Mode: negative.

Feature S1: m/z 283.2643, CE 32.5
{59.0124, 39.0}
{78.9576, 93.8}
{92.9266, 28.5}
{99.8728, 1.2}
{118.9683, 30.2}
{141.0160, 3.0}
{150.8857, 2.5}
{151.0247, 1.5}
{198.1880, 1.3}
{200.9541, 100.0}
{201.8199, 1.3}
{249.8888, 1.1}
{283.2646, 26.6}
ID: Likely formula C18H36O2 ([M-H]-, ion C18H35O2-). Some main peaks are unassigned, so the spectrum may be mixed. The spectrum may be mixed. Retention 13 s.

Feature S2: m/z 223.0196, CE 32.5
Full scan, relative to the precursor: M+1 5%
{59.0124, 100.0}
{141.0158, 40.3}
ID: Reads as salt cluster ion (C6H9O6Na2-). Retention 13 s.

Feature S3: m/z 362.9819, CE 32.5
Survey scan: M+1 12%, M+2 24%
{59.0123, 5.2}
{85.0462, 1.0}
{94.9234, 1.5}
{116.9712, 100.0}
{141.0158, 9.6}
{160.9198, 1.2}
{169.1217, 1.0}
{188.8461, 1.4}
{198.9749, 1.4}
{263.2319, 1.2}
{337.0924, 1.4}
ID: Reads as salt cluster ion (C8H12O8ClNa4-). Retention 13 s.

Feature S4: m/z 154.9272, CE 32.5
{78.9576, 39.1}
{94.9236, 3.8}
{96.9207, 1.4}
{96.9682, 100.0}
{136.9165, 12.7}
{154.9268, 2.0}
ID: Likely inorganic or metal-containing ion. Retention 23 s.

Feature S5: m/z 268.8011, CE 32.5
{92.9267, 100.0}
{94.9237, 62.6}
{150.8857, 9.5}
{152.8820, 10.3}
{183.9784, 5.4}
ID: Likely inorganic or metal-containing ion. Retention 23 s.

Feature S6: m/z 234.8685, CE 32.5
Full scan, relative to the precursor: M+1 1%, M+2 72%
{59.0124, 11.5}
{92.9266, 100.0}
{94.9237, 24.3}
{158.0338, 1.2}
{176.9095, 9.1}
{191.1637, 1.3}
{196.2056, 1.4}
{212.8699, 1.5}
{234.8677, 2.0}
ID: Likely inorganic or metal-containing ion. Retention 23 s.

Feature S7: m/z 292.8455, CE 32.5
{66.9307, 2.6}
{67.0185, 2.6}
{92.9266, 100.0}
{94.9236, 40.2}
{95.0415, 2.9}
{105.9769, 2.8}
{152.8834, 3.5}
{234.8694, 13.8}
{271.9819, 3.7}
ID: Likely inorganic or metal-containing ion. The spectrum may be mixed. Retention 23 s.

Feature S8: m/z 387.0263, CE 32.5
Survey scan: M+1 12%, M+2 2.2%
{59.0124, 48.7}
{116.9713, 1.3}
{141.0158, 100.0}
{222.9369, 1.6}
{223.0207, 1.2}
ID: Reads as salt cluster ion (C10H15O10Na4-). Retention 24 s.

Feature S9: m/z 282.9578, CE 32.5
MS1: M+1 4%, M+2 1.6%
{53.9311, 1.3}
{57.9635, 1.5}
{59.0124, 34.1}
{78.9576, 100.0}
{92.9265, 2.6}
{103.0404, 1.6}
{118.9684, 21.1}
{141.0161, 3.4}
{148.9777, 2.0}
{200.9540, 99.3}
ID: Likely inorganic or metal-containing ion. Retention 24 s.

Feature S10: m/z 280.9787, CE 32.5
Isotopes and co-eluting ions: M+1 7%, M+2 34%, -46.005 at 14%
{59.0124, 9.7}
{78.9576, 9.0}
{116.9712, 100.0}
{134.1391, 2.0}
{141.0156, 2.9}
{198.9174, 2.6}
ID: Reads as salt cluster ion (C6H9O6ClNa3-). Retention 24 s.

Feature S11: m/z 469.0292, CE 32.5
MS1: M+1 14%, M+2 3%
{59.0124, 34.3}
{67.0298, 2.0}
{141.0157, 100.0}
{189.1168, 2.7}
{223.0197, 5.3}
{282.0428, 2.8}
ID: Reads as salt cluster ion (C12H18O12Na5-). Retention 25 s.

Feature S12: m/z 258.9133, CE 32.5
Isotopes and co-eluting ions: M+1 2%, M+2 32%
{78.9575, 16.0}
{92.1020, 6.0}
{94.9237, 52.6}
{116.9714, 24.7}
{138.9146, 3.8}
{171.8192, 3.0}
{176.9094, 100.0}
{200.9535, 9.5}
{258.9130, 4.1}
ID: Likely inorganic or metal-containing ion. Retention 25 s.

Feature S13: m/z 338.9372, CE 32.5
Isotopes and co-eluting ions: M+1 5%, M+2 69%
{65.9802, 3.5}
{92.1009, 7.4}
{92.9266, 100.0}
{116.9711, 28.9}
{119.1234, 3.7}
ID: Likely inorganic or metal-containing ion. A better scan would help confirm this. Retention 26 s.

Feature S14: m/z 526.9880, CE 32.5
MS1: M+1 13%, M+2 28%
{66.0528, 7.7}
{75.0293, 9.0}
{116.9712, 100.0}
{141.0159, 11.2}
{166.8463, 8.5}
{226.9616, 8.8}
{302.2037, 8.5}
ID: Likely inorganic or metal-containing ion. A better scan would help confirm this. Retention 26 s.

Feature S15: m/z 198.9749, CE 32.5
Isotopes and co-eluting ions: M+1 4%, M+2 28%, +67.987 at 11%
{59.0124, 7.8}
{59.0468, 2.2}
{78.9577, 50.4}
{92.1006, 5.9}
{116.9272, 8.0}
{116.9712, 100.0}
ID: Likely inorganic or metal-containing ion. Retention 26 s.

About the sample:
Organism: Homo sapiens
Mass spectrometer: Thermo Q Exactive Orbitrap
Method: negative ion mode, C18 reversed phase
Strain: A375
Extract: methanol
Material: melanoma cells
Sample: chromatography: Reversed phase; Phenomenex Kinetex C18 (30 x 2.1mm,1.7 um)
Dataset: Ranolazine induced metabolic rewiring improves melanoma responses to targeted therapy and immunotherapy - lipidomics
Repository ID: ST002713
